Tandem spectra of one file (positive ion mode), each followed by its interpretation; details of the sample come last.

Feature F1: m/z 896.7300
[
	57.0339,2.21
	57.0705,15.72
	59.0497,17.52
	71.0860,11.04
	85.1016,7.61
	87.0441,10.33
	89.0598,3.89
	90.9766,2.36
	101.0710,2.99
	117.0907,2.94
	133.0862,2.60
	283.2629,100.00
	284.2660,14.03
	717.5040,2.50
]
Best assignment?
By mass alone: 87.0441 C4H7O2+, 85.1016 C6H13+, 71.0860 C5H11+, 59.0497 C3H7O+, 57.0705 C4H9+. RT = 7.4 min

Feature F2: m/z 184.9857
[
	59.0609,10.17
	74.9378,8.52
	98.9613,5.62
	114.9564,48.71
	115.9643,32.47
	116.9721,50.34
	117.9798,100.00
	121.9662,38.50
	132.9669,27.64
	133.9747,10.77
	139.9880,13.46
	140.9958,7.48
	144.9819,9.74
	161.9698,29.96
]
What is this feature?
Likely inorganic or metal-containing ion. Estimated probability 0.80. RT = 7.4 min

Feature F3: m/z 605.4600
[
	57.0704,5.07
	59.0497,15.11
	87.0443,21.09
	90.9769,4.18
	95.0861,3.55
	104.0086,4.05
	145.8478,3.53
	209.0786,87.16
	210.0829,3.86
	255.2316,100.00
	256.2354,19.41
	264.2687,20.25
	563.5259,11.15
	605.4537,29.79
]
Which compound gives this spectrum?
By mass alone: 87.0443 C4H7O2+, 59.0497 C3H7O+, 57.0704 C4H9+. RT = 7.4 min

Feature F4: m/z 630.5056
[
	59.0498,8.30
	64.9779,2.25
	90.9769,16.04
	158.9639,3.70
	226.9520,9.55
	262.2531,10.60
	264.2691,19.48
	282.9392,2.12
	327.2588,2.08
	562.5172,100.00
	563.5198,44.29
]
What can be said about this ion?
Likely inorganic or metal-containing ion. Estimated probability 0.80. RT = 7.4 min

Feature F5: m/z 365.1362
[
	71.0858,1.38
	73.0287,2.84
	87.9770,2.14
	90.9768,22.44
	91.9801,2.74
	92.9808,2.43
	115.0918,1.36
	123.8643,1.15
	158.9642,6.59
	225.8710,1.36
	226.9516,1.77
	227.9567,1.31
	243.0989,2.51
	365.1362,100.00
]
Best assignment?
The ion is C20H22NaO5+. Another ion of the same compound would help confirm this. RT = 7.4 min

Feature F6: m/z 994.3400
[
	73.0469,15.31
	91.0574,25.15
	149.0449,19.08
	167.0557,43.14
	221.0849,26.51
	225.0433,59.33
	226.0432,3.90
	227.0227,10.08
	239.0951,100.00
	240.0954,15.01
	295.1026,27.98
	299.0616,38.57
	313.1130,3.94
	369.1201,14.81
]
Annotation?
Likely siloxane background ion. Estimated probability 0.95. RT = 7.4 min

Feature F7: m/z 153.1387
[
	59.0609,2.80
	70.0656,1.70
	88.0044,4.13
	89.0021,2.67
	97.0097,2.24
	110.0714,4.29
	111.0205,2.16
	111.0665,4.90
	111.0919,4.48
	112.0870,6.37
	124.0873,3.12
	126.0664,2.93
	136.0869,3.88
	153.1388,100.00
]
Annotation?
Mass differences fit C3H6 to 111.0919. Tentative composition C9H17N2+. This scan alone may not settle the call. RT = 7.5 min

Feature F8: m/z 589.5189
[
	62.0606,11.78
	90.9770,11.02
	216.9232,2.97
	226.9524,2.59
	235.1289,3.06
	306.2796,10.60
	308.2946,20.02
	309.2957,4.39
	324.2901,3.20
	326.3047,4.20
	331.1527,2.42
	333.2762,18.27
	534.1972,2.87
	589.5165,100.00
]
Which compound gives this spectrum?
Tentative composition C36H70NaO4+. Another ion of the same compound would help confirm this. RT = 7.5 min

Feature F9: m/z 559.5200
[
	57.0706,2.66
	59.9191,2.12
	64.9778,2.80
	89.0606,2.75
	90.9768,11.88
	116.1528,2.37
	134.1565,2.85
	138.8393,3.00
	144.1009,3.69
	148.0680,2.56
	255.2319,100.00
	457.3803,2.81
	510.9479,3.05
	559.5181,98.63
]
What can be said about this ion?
Tentatively N-[2-(hexadecanoylamino)ethyl]hexadecanamide, CCCCCCCCCCCCCCCC(=O)NCCNC(=O)CCCCCCCCCCCCCCC or a related isomer (C34H68N2O2, [M+Na]+). Another ion of the same compound would help confirm this. Estimated probability 0.54. RT = 7.5 min

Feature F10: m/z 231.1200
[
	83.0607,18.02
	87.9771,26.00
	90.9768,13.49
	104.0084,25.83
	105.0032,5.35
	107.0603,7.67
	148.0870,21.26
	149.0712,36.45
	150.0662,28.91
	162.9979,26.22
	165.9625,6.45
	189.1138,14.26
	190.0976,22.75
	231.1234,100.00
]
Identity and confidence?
By mass alone: 107.0603 C6H7N2+, 83.0607 C4H7N2+. RT = 7.5 min

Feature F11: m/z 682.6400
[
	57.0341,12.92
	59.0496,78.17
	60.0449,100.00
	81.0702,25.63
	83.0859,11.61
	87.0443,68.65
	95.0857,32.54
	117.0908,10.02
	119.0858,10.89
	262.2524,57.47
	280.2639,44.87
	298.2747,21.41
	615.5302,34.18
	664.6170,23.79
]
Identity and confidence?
Likely formula C42H83NO5 ([M+H]+, ion C42H84NO5+). Estimated probability 0.97. RT = 7.6 min

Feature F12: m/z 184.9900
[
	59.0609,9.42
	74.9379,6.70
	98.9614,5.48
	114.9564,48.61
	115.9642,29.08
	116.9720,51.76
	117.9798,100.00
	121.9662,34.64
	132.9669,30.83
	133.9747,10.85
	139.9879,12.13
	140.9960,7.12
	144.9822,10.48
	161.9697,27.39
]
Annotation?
Likely inorganic or metal-containing ion. Estimated probability 0.80. RT = 7.6 min

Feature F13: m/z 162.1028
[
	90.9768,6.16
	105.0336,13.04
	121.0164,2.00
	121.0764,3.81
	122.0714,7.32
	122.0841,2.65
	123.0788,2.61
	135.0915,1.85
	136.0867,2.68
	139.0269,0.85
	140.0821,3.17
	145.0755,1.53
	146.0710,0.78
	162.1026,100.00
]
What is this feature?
Mass differences fit NH3 to 145.0755, HCN to 135.0915. Likely formula C9H11N3 ([M+H]+, ion C9H12N3+). RT = 7.6 min

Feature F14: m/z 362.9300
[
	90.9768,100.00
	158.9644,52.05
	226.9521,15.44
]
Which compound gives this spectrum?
Likely salt cluster ion: C2H9O10SNa6+. Estimated probability 0.97. RT = 7.6 min

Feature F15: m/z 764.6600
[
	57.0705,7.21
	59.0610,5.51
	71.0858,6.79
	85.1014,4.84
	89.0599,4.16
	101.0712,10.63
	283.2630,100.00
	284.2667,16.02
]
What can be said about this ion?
By mass alone: 101.0712 C4H9N2O+, 71.0858 C5H11+, 59.0610 C2H7N2+, 57.0705 C4H9+. RT = 7.6 min

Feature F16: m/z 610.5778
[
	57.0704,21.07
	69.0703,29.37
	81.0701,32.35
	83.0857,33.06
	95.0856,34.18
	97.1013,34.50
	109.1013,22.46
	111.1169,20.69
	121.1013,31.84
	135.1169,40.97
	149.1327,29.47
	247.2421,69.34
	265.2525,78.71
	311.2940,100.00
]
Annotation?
Tentatively 2-[(Z)-octadec-9-enoyl]oxyethyl octadecanoate, CCCCCCCCC=CCCCCCCCC(=O)OCCOC(=O)CCCCCCCCCCCCCCCCC or a related isomer (C38H72O4, [M+NH4]+). Likely class: Fatty Acyls. Estimated probability 0.52. RT = 7.6 min

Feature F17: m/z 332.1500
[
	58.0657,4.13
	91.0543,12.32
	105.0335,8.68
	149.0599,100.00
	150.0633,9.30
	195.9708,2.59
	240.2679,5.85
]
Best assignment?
Likely Diethylene glycol dibenzoate, O=C(OCCOCCOC(=O)c1ccccc1)c1ccccc1 or a close isomer (C18H18O5, [M+NH4]+). Estimated probability 0.88. RT = 7.7 min.
Possible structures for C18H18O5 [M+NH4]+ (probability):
- Diethylene glycol dibenzoate, O=C(OCCOCCOC(=O)c1ccccc1)c1ccccc1: 0.48
- something else: 0.52

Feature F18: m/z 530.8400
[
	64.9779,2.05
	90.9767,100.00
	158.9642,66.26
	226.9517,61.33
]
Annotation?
Likely salt cluster ion: C5H9O12Cl2Na7K+. Estimated probability 0.85. RT = 7.7 min

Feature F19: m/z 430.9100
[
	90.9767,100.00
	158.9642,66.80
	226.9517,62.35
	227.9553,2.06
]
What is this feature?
Likely inorganic or metal-containing ion. Estimated probability 0.80. RT = 7.7 min

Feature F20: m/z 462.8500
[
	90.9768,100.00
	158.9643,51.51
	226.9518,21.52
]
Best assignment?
Likely salt cluster ion: C4H8O10Cl2Na6K+. Estimated probability 0.87. RT = 7.7 min

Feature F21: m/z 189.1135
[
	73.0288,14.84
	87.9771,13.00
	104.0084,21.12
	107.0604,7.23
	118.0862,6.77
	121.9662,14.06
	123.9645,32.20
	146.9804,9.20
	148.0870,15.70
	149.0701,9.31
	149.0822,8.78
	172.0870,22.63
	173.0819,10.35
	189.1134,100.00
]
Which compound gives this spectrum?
Mass differences fit NH3 to 172.0870. The ion is C10H13N4+. This scan alone may not settle the call. RT = 7.7 min

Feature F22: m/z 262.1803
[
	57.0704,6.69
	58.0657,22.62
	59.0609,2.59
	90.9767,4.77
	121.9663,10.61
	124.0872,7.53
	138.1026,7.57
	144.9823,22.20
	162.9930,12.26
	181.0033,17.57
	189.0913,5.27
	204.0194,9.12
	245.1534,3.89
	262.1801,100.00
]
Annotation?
Mass differences fit NH3 to 245.1534. The ion is C16H24NO2+. This scan alone may not settle the call. RT = 7.7 min

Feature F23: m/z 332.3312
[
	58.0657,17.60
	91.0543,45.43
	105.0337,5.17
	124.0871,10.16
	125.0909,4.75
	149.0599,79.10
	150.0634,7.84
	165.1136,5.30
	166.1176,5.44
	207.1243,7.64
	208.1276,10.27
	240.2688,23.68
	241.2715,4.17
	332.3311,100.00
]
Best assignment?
The ion is C23H42N+. This scan alone may not settle the call. RT = 7.7 min

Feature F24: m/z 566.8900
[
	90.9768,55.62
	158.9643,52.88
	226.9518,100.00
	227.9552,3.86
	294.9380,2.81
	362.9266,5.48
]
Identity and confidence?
Likely inorganic or metal-containing ion. Estimated probability 0.80. RT = 7.7 min

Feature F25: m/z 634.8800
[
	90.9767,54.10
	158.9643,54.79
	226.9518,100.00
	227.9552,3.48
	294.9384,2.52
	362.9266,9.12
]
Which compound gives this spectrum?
Likely inorganic or metal-containing ion. Estimated probability 0.80. RT = 7.7 min

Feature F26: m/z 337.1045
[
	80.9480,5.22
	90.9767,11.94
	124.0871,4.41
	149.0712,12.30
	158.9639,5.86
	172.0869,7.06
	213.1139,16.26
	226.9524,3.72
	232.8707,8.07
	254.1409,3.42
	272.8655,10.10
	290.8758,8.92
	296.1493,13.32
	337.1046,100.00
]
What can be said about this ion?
The ion is C18H18NaO5+. Another ion of the same compound would help confirm this. RT = 7.7 min

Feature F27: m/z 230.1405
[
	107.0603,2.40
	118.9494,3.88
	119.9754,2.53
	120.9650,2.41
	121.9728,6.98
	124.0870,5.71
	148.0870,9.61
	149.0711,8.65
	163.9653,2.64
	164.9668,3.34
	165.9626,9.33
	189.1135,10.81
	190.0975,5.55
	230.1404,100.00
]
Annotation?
Tentative composition C12H16N5+. RT = 7.7 min

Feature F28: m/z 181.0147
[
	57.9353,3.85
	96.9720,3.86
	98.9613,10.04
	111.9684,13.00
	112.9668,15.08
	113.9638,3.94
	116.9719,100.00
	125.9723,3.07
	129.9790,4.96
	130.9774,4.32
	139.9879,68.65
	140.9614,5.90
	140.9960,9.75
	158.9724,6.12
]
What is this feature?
Likely inorganic or metal-containing ion. Estimated probability 0.80. RT = 7.7 min

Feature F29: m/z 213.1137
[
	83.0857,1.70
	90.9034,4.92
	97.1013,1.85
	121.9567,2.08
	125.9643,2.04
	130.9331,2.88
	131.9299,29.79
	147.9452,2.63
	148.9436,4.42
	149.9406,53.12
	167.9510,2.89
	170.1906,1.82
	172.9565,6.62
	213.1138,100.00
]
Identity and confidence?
Likely inorganic or metal-containing ion. Estimated probability 0.80. RT = 7.7 min

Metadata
Organism or sample type: Homo sapiens
Instrument: Q Exactive
Run details: extract: ethanol-water (9:1); method: C18 reverse phase, positive ESI, Q Exactive; time: day 5; material: feces
